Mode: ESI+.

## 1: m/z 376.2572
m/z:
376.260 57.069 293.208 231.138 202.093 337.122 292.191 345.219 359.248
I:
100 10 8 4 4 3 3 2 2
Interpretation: Tentatively CC(C)(C)C(=O)Nc1cc(NC(=O)C(C)(C)C)cc(NC(=O)C(C)(C)C)c1 (C21H33N3O3, [M+H]+). A better scan would help confirm this. (p = 0.50). Retention 2.1 min.
Possible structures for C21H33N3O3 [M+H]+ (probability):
CC(C)(C)C(=O)Nc1cc(NC(=O)C(C)(C)C)cc(NC(=O)C(C)(C)C)c1, p=50%
none of these, p=50%
Peaks:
57.069 = C4H9+
231.138 = C15H19O2+ loss of C6H15N3O
292.191 = C17H26NO3+ loss of C4H8N2
293.208 = C18H29O3+ loss of C3H5N3
345.219 = C20H29N2O3+ loss of CH5N
376.260 = C21H34N3O3+ (precursor)

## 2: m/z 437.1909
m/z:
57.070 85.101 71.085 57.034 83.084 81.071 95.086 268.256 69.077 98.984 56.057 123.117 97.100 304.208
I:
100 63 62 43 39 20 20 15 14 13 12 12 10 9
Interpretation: Best ion formula, uncertain: C24H30NaO6+. Another ion of the same compound would help confirm this. (p = 0.69). Retention 2.1 min.
Peaks:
57.034 = C3H5O+
57.070 = C4H9+
71.085 = C5H11+
81.071 = C6H9+
83.084 = C6H11+
85.101 = C6H13+
95.086 = C7H11+
97.100 = C7H13+
123.117 = C9H15+

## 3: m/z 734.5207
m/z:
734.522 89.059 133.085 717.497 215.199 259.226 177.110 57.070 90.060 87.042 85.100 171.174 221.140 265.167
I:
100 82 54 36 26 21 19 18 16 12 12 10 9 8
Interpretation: Tentatively CCCCCCCCCOCCOCCOCCOCCOCCOCCOCCOCCOCCOCCOCCOCCOCCO or a related isomer (C35H72O14, [M+NH4]+). Likely class: Organooxygen compounds. (p = 0.52). Retention 2.2 min.
Possible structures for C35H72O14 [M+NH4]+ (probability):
CCCCCCCCCOCCOCCOCCOCCOCCOCCOCCOCCOCCOCCOCCOCCOCCO, p=40%
none of these, p=60%
Peaks:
57.070 = C4H9+
85.100 = C6H13+
87.042 = C4H7O2+
89.059 = C4H9O2+
133.085 = C6H13O3+
171.174 = C11H23O+
177.110 = C8H17O4+
215.199 = C13H27O2+
221.140 = C10H21O5+
259.226 = C15H31O3+
717.497 = C35H73O14+ loss of NH3
734.522 = C35H76NO14+ (precursor)

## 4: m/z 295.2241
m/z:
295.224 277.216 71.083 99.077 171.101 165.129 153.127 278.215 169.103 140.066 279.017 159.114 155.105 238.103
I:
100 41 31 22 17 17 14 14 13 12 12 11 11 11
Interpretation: Best ion formula, uncertain: C18H31O3+. Retention 1.9 min.

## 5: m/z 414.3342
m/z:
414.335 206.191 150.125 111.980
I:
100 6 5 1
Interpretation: Best ion formula, uncertain: C27H44NO2+. (p = 0.79). Retention 2.0 min.
Peaks:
206.191 = C14H24N+
414.335 = C27H44NO2+ (precursor)

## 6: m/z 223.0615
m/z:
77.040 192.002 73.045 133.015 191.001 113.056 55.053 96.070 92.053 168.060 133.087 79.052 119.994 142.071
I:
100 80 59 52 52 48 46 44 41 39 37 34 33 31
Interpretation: By mass alone: 55.053 C4H7+. Formula: undetermined. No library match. Retention 1.9 min.

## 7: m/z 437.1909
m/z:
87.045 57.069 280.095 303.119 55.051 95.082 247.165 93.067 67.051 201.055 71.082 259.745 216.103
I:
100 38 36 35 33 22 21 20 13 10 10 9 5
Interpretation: Best ion formula, uncertain: C24H30NaO6+. Another ion of the same compound would help confirm this. (p = 0.79). Retention 2.2 min.
Peaks:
57.069 = C4H9+
87.045 = C4H7O2+
201.055 = C12H9O3+
247.165 = C14H24NaO2+ loss of C10H6O4

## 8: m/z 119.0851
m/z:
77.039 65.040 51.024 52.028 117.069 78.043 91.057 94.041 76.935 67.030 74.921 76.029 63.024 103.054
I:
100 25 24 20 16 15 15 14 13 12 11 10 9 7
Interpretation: Composition C9H11+; not identified further. A better scan would help confirm this. (p = 0.98). Retention 2.1 min.
Peaks:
51.024 = C4H3+ loss of C5H8
65.040 = C5H5+ loss of C4H6
77.039 = C6H5+ loss of C3H6
103.054 = C8H7+ loss of CH4

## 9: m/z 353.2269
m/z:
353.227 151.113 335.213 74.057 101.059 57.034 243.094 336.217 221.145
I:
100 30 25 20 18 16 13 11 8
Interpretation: Best ion formula, uncertain: C18H34NaO5+. A better scan would help confirm this. Retention 1.9 min.

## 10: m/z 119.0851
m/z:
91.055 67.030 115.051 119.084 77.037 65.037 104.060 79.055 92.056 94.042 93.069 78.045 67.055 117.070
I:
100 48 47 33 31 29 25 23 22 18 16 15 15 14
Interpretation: Composition C9H11+; not identified further. A better scan would help confirm this. (p = 0.98). Retention 2.1 min.
Peaks:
65.037 = C5H5+ loss of C4H6
67.055 = C5H7+ loss of C4H4
77.037 = C6H5+ loss of C3H6
79.055 = C6H7+ loss of C3H4
91.055 = C7H7+ loss of C2H4
93.069 = C7H9+ loss of C2H2
119.084 = C9H11+ (precursor)

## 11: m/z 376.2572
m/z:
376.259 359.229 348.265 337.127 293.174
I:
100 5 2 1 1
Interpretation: Tentatively CC(C)(C)C(=O)Nc1cc(NC(=O)C(C)(C)C)cc(NC(=O)C(C)(C)C)c1 (C21H33N3O3, [M+H]+). A better scan would help confirm this. (p = 0.65). Retention 2.1 min.
Possible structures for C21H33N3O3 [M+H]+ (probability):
CC(C)(C)C(=O)Nc1cc(NC(=O)C(C)(C)C)cc(NC(=O)C(C)(C)C)c1, p=65%
none of these, p=35%
Peaks:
348.265 = C20H34N3O2+ loss of CO
359.229 = C21H31N2O3+ loss of NH3
376.259 = C21H34N3O3+ (precursor)

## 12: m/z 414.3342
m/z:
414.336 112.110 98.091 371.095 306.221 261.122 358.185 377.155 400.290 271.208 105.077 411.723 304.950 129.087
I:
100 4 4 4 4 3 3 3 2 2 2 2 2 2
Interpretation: Best ion formula, uncertain: C27H44NO2+. A better scan would help confirm this. Retention 2.0 min.

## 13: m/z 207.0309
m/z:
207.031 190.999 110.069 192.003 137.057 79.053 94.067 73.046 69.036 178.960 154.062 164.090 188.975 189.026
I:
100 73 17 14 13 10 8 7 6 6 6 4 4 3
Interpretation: Best ion formula, uncertain: C11H8KN2+. Another ion of the same compound would help confirm this. (p = 0.58). Retention 1.9 min.

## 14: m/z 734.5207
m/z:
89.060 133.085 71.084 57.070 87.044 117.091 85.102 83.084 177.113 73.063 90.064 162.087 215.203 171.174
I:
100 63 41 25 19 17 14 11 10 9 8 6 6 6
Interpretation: Tentatively CCCCCCCCCOCCOCCOCCOCCOCCOCCOCCOCCOCCOCCOCCOCCOCCO or a related isomer (C35H72O14, [M+NH4]+). Likely class: Organooxygen compounds. (p = 0.52). Retention 2.2 min.
Possible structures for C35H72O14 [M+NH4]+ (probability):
CCCCCCCCCOCCOCCOCCOCCOCCOCCOCCOCCOCCOCCOCCOCCOCCO, p=40%
none of these, p=60%
Peaks:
57.070 = C4H9+
71.084 = C5H11+
73.063 = C4H9O+
83.084 = C6H11+
85.102 = C6H13+
87.044 = C4H7O2+
89.060 = C4H9O2+
117.091 = C6H13O2+
133.085 = C6H13O3+
171.174 = C11H23O+
177.113 = C8H17O4+

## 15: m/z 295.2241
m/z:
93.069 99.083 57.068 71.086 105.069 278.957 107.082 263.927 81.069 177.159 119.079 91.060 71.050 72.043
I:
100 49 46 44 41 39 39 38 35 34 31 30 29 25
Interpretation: Best ion formula, uncertain: C18H31O3+. Much of the strong signal is not assigned to this ion. Retention 1.9 min.

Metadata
Organism: Antarctic bacteria
Instrument: Agilent QTOF
Medium: SCA
Treatment: sodium nitroprusside (SNP)
Project: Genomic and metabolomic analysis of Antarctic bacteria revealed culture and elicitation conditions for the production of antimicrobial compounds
Tags: Metabolome, Antarctic, Bacteria
